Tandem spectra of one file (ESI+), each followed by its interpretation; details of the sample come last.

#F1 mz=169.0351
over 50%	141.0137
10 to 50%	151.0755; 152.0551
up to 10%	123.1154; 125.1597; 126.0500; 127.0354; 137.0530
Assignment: Best ion formula, uncertain: C5H5N4O3+. This scan alone may not settle the call. Much of the strong signal is not assigned to this ion. Retention time: 219 s.

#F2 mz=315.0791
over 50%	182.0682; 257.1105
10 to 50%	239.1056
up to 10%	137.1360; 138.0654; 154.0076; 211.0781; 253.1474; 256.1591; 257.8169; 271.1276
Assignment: Best ion formula, uncertain: C10H16N2NaO8+. This scan alone may not settle the call. Much of the strong signal is not assigned to this ion. Retention time: 221 s.

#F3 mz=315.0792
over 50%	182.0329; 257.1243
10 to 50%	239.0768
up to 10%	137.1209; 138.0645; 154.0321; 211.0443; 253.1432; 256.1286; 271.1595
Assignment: Best ion formula, uncertain: C10H16N2NaO8+. This scan alone may not settle the call. Much of the strong signal is not assigned to this ion. Retention time: 250 s.

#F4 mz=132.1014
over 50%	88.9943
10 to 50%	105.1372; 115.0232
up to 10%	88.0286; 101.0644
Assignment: Best ion formula, uncertain: C6H14NO2+. Much of the strong signal is not assigned to this ion. Retention time: 274 s.

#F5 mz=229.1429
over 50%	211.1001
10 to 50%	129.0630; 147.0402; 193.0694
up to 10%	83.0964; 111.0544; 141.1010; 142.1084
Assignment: Best ion formula, uncertain: C12H21O4+. This scan alone may not settle the call. Much of the strong signal is not assigned to this ion. Retention time: 278 s.

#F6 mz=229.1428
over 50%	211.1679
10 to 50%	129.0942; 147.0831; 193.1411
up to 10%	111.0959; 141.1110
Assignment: Best ion formula, uncertain: C12H21O4+. This scan alone may not settle the call. Much of the strong signal is not assigned to this ion. Retention time: 370 s.

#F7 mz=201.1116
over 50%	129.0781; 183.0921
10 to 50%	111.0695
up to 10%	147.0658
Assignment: Best ion formula, uncertain: C10H17O4+. This scan alone may not settle the call. Much of the strong signal is not assigned to this ion. Retention time: 370 s.

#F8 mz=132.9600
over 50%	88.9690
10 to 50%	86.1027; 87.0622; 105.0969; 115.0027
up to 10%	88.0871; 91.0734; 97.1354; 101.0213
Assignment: Reads as inorganic or metal-containing ion. This scan alone may not settle the call. Retention time: 398 s.

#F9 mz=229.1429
over 50%	211.1326 [C12H19O3+ loss of H2O]
10 to 50%	129.0827; 147.0782; 193.1158
up to 10%	111.1011; 141.1221
Assignment: Ion C12H21O4+, likely [M+H]+ of C12H20O4; structure open. This scan alone may not settle the call. Retention time: 435 s.

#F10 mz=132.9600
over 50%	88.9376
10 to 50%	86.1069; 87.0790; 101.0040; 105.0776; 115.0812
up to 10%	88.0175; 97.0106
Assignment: Reads as inorganic or metal-containing ion. This scan alone may not settle the call. Retention time: 447 s.

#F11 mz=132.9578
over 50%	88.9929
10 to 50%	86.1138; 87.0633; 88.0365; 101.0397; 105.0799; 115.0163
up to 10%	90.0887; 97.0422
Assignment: Reads as inorganic or metal-containing ion. This scan alone may not settle the call. Retention time: 449 s.

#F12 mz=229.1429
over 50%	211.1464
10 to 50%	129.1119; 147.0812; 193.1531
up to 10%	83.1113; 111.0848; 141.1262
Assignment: Best ion formula, uncertain: C12H21O4+. This scan alone may not settle the call. Much of the strong signal is not assigned to this ion. Retention time: 460 s.

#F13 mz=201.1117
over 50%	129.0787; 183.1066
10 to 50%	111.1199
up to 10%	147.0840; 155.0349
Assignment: Best ion formula, uncertain: C10H17O4+. This scan alone may not settle the call. Much of the strong signal is not assigned to this ion. Retention time: 463 s.

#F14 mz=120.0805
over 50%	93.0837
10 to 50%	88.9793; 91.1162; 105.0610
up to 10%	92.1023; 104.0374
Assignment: Ion formula C8H10N+; adduct and structure open. This scan alone may not settle the call. Much of the strong signal is not assigned to this ion. Retention time: 468 s.

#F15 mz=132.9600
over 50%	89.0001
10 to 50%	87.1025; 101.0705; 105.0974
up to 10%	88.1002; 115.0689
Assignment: Reads as inorganic or metal-containing ion. This scan alone may not settle the call. Retention time: 478 s.

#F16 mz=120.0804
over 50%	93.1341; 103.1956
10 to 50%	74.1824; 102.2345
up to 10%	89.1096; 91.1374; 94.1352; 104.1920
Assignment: Best ion formula, uncertain: C8H10N+. This scan alone may not settle the call. Much of the strong signal is not assigned to this ion. Retention time: 490 s.

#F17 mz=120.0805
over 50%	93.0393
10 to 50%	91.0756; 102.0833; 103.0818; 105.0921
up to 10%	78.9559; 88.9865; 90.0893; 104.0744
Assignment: Best ion formula, uncertain: C8H10N+. This scan alone may not settle the call. Much of the strong signal is not assigned to this ion. Retention time: 498 s.

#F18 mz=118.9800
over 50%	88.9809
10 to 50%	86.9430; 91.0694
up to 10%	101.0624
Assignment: Reads as inorganic or metal-containing ion. Retention time: 499 s.

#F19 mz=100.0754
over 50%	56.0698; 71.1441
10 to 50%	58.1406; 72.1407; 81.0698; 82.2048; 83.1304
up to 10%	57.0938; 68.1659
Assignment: Best ion formula, uncertain: C5H10NO+. This scan alone may not settle the call. Much of the strong signal is not assigned to this ion. Retention time: 506 s.

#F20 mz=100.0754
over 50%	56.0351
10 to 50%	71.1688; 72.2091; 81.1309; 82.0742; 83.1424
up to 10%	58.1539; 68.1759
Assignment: Best ion formula, uncertain: C5H10NO+. This scan alone may not settle the call. Much of the strong signal is not assigned to this ion. Retention time: 509 s.

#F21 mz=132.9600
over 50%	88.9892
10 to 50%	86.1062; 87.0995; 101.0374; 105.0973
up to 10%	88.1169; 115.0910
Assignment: Reads as inorganic or metal-containing ion. This scan alone may not settle the call. Retention time: 513 s.

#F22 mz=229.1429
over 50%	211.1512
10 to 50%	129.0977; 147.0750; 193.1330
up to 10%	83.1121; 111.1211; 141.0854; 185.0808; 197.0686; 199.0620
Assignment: Best ion formula, uncertain: C12H21O4+. This scan alone may not settle the call. Much of the strong signal is not assigned to this ion. Retention time: 515 s.

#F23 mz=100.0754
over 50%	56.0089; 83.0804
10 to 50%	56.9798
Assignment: Best ion formula, uncertain: C5H10NO+. Much of the strong signal is not assigned to this ion. Retention time: 519 s.

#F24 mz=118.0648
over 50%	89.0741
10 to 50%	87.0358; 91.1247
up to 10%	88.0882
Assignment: Best ion formula, uncertain: C8H8N+. This scan alone may not settle the call. Much of the strong signal is not assigned to this ion. Retention time: 530 s.

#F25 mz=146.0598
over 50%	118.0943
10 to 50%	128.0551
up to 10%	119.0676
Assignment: Best ion formula, uncertain: C9H8NO+. This scan alone may not settle the call. Much of the strong signal is not assigned to this ion. Retention time: 538 s.

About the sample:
Sample origin: Homo sapiens
Mass spectrometer: LTQ Orbitrap Velos (Thermo Scientific)
Study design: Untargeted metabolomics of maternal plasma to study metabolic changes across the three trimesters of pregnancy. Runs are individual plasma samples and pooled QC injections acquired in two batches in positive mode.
Material: maternal plasma
Dataset: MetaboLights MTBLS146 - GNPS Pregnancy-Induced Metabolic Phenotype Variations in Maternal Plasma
